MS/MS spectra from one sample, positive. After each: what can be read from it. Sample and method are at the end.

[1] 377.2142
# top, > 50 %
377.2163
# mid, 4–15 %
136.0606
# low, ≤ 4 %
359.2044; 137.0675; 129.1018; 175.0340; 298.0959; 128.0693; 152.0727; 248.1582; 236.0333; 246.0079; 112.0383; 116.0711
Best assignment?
Neutral losses: H2O to 359.2044. Observed at 1.7 min.

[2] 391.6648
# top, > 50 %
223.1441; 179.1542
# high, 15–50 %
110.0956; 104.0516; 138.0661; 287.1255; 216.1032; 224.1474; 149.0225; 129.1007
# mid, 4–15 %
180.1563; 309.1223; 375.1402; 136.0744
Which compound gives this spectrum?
Unknown. Observed at 4.0 min.

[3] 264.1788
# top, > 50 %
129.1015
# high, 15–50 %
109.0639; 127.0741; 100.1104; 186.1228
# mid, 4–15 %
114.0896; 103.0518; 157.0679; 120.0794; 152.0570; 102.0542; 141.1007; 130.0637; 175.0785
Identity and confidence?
Low-mass fragments fit 102.0542 C4H8NO2+, 100.1104 C6H14N+. Observed at 4.1 min.

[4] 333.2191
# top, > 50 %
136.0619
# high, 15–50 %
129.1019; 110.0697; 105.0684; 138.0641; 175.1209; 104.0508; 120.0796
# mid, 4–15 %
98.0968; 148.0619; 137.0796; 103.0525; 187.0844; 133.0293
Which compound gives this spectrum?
Low-mass fragments fit 98.0968 C6H12N+. Observed at 4.1 min.

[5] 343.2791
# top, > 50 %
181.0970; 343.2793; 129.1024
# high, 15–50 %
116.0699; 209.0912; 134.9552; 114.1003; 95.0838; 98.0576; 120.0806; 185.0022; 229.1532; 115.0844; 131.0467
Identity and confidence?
Low-mass fragments fit 116.0699 C5H10NO2+, 115.0844 C5H11N2O+, 114.1003 C5H12N3+. Ranked ion formulas (unconfirmed): C16H35N6O2+ (73% of fragment height). Observed at 4.3 min.

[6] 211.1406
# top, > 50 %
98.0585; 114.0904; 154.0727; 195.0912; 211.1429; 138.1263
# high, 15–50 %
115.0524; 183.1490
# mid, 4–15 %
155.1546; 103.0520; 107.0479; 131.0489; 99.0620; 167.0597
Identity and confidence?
[M+H]+ of C11H18N2O2; a weak lead is Cyclo(proline-leucine), CC(C)CC1NC(=O)C2CCCN2C1=O or something close to it. Observed at 4.4 min.
Fragment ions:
98.0585: C5H8NO+
103.0520: C8H7+
107.0479: C7H7O+
114.0904: C6H12NO+ (C5H7NO lost)
115.0524: C9H7+ (C2H12N2O2 lost)
138.1263: C9H16N+ (C2H3NO2 lost)
155.1546: C9H19N2+ (C2O2 lost)
183.1490: C10H19N2O+ (CO lost)
211.1429: precursor
Ranked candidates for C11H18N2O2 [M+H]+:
Cyclo(proline-leucine), CC(C)CC1NC(=O)C2CCCN2C1=O: 18%
something else: 82%

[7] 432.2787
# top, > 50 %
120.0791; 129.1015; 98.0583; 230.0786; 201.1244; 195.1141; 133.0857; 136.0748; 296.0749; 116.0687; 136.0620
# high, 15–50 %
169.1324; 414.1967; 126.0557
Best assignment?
Best ion formula, uncertain: C18H42NO10+. This scan alone may not settle the call. Observed at 4.5 min.

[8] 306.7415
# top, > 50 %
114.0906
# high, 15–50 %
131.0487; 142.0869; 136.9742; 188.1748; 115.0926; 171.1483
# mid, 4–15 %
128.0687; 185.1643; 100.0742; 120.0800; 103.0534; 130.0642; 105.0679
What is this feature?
Unassigned. Observed at 4.6 min.

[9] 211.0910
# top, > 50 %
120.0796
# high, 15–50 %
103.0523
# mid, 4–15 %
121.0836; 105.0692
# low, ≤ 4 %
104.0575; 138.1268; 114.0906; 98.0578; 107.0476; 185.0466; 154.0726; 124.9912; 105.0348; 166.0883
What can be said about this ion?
Ranked ion formulas (unconfirmed): C10H15N2OS+ (66% of fragment height). Observed at 4.6 min.

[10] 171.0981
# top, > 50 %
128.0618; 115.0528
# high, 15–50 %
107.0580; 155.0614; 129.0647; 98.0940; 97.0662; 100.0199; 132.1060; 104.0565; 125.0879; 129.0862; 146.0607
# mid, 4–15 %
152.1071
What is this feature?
Low-mass fragments fit 98.0940 C6H12N+. Observed at 4.7 min.

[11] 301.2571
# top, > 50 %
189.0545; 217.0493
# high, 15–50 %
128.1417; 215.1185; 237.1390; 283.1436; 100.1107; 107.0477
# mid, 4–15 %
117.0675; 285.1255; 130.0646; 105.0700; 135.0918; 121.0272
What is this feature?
Low-mass fragments fit 128.1417 C8H18N+, 100.1107 C6H14N+. Observed at 4.9 min.

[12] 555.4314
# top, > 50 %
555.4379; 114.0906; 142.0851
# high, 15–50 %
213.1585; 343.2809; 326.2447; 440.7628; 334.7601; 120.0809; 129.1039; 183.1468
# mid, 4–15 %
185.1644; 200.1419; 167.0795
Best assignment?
Ranked ion formulas (unconfirmed): C31H59N2O6+ (77% of fragment height). Observed at 5.0 min.

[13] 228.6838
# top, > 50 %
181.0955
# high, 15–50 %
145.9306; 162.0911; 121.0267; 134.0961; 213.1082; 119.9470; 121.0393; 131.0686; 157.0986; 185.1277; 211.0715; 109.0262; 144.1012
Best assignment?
Unknown. Observed at 5.0 min.

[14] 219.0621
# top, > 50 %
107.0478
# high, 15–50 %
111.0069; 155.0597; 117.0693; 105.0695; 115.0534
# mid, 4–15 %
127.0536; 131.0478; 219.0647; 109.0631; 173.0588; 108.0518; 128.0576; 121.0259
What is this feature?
Likely formula C12H10O4 ([M+H]+, ion C12H11O4+). This scan alone may not settle the call. Observed at 5.1 min.
Fragment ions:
105.0695: C8H9+
107.0478: C7H7O+
111.0069: C5H3O3+
115.0534: C9H7+
117.0693: C9H9+
121.0259: C7H5O2+ (C5H6O2 lost)
127.0536: C10H7+ (C2H4O4 lost)
131.0478: C9H7O+ (C3H4O3 lost)
173.0588: C11H9O2+ (CH2O2 lost)
219.0647: precursor
Ranked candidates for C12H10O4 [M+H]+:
4-hydroxy-6-[(4-hydroxyphenyl)methyl]pyran-2-one, O=c1cc(O)cc(Cc2ccc(O)cc2)o1: 17%
O=c1cc(O)cc(Cc2cccc(O)c2)o1 (in silico): 10%
something else: 73%

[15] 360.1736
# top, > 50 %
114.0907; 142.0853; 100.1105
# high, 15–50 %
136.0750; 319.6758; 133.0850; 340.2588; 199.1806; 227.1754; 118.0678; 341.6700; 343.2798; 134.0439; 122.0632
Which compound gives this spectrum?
Low-mass fragments fit 100.1105 C6H14N+. Observed at 5.2 min.

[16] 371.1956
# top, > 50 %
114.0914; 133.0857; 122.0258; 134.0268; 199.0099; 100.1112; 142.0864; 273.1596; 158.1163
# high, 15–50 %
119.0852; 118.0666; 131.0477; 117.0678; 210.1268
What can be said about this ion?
Low-mass fragments fit 100.1112 C6H14N+. Observed at 5.3 min.

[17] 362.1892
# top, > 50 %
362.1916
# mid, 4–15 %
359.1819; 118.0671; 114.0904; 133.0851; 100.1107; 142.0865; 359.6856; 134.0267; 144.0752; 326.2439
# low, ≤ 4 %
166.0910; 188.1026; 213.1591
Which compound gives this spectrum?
Low-mass fragments fit 100.1107 C6H14N+. Observed at 5.3 min.

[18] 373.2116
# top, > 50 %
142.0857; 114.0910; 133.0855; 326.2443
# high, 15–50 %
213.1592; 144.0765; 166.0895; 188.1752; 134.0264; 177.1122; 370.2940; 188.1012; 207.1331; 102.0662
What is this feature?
Ranked ion formulas (unconfirmed): C18H33N2O4S+ (85% of fragment height). Observed at 5.5 min.

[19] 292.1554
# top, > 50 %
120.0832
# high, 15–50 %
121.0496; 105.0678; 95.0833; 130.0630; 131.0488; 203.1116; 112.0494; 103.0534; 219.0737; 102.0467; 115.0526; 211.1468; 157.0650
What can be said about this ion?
Best ion formula, uncertain: C13H26NO4S+. This scan alone may not settle the call. Observed at 5.5 min.
Fragment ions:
95.0833: C7H11+
103.0534: C8H7+
105.0678: C8H9+
115.0526: C9H7+
120.0832: C5H14NS+
121.0496: C4H9O4+
130.0630: C9H8N+
131.0488: C9H7O+
157.0650: C11H9O+
Ranked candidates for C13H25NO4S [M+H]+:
NC(CCSCCCCCCCCC(=O)O)C(=O)O (in silico): 10%
something else: 90%

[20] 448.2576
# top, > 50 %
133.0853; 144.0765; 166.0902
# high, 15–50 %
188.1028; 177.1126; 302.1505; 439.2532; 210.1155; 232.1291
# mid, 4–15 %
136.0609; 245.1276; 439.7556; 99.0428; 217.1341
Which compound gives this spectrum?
Ranked ion formulas (unconfirmed): C25H39NO4P+ (81% of fragment height). Observed at 5.7 min.

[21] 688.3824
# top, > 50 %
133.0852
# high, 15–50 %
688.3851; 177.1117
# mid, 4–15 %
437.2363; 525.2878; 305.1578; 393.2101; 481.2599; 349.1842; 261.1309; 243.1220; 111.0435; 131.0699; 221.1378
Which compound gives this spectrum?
Ranked ion formulas (unconfirmed): C34H58NO13+ (100% of fragment height); C41H54NO8+ (100% of fragment height). Observed at 6.0 min.

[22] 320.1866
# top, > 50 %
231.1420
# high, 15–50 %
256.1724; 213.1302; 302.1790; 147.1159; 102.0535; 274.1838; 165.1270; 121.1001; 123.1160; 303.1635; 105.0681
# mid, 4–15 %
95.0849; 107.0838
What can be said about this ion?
Likely formula C15H29NO4S ([M+H]+, ion C15H30NO4S+). Observed at 6.4 min.
Fragment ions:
95.0849: C7H11+
102.0535: C4H8NO2+
105.0681: C8H9+
107.0838: C8H11+
121.1001: C9H13+
123.1160: C9H15+
147.1159: C11H15+
165.1270: C11H17O+
213.1302: C12H21OS+
231.1420: C12H23O2S+ (C3H7NO2 lost)
256.1724: C14H26NOS+ (CH2O2 + H2O lost)
274.1838: C14H28NO2S+ (CH2O2 lost)
302.1790: C15H28NO3S+ (H2O lost)
303.1635: C15H27O4S+ (NH3 lost)
Ranked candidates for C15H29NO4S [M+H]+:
NC(CCSCCCCCCCCCCC(=O)O)C(=O)O (in silico): 11%
NC(CSCCCCCCCCCCCC(=O)O)C(=O)O (in silico): 4%
something else: 85%

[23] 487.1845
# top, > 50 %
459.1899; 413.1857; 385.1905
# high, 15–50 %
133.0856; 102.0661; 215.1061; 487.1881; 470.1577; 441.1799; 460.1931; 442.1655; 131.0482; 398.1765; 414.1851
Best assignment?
Reads as metal adduct ion. Observed at 6.5 min.

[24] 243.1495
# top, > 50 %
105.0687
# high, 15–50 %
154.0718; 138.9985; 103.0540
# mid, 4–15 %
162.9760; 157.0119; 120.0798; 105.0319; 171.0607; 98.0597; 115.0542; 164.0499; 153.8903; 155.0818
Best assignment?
Unassigned. Observed at 6.5 min.

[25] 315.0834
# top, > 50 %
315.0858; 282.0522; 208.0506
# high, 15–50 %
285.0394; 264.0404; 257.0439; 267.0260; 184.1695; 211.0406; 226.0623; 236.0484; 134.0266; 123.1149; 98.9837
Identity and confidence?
Likely formula C17H14O6 ([M+H]+, ion C17H15O6+). Observed at 6.7 min.
Fragment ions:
257.0439: C14H9O5+ (C3H6O lost)
285.0394: C15H9O6+ (C2H6 lost)
315.0858: precursor
Ranked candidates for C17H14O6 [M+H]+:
2,8-dihydroxy-1,3-dimethoxy-7-methylanthracene-9,10-dione, COc1cc2c(c(OC)c1O)C(=O)c1c(ccc(C)c1O)C2=O: 14%
Rhynchotechol, COc1c(O)cc2c(c1OC)C(=O)c1c(ccc(C)c1O)C2=O: 6%
COc1cc2c(c(OC)c1O)C(=O)c1ccc(C)c(O)c1C2=O: 5%
something else: 75%

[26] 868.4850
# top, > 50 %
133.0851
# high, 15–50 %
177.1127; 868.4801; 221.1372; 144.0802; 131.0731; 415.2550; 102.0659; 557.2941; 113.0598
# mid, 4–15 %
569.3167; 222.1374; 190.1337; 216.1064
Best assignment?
Unassigned. Observed at 6.7 min.

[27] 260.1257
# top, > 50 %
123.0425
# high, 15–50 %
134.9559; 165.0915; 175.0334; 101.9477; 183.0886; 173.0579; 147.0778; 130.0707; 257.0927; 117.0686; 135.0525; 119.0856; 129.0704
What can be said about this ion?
Best ion formula, uncertain: C15H18NO3+. Observed at 6.8 min.
Fragment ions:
117.0686: C9H9+
119.0856: C9H11+
123.0425: C7H7O2+
129.0704: C10H9+
147.0778: C10H11O+
165.0915: C10H13O2+ (C5H5NO lost)
173.0579: C11H9O2+ (C4H9NO lost)

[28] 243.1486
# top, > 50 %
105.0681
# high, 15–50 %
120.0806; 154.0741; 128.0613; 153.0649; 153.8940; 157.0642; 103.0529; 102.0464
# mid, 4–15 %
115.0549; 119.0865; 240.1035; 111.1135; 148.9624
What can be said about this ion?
Ranked ion formulas (unconfirmed): C15H19N2O+ (64% of fragment height). Observed at 7.0 min.

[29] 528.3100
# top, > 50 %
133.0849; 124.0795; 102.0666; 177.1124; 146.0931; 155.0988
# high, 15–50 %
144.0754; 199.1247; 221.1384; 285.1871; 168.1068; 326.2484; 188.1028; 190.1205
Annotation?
Likely formula C22H45N3O11 ([M+H]+, ion C22H46N3O11+). Observed at 7.0 min.
Fragment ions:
102.0666: C3H8N3O+
188.1028: C7H14N3O3+
190.1205: C12H16NO+
Ranked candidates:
[N-]=[N+]=NCCOCCOCCOCCOCCOCCOCCOCCOCCOCCOCCO as [M+H]+: 42%
[N-]=[N+]=C1COCCOCCOCCOCCOCCOCCOCCOCCOCCOCCO1 as [M+NH4]+ (in silico): 6%
something else: 52%

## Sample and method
Sample origin: Photorhabdus or Xenorhabdus
Mass spectrometer: impact
Preparation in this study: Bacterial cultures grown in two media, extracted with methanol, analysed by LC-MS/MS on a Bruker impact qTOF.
Run details: extract: methanol; method: Bruker impact qTOF LC-MS/MS; material: bacterial culture extract
Study: PhotoXeno Thai screen
Accession: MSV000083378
